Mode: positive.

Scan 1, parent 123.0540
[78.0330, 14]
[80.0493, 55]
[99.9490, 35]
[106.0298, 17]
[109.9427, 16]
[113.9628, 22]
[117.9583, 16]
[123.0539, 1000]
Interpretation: Ion C6H7N2O+, likely [M+H]+ of C6H6N2O; structure open. tR 480 s.

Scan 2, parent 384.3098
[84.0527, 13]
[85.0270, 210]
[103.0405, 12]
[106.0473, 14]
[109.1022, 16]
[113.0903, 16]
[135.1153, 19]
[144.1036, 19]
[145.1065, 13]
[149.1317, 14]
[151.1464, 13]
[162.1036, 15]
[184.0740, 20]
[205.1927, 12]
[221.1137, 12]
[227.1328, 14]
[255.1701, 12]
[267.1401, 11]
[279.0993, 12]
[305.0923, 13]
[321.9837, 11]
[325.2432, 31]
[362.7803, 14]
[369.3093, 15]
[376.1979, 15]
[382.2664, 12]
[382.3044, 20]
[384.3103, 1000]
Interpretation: Ion formula probably C22H42NO4+. Estimated probability 0.75. tR 474 s.
Assigned peaks: 85.0270 C4H5O2+ | 135.1153 C10H15+ | 149.1317 C11H17+ | 151.1464 C11H19+ | 205.1927 C15H25+ | 384.3103 C22H42NO4+ (precursor)

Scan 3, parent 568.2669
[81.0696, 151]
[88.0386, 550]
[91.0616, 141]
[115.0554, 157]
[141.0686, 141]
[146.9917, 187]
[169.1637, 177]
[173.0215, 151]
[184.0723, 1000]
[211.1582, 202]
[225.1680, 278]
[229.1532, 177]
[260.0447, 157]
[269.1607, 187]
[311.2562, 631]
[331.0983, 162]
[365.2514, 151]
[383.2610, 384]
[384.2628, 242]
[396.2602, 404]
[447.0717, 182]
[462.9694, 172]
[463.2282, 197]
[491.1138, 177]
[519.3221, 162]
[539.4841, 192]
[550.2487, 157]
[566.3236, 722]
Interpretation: Fragments with one fitting formula: 88.0386 C3H6NO2+, 81.0696 C6H9+. Formula: undetermined. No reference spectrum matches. tR 478 s.

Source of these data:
Sample origin: Mus musculus
Mass spectrometer: maXis
Health: autism spectrum disorder model
Data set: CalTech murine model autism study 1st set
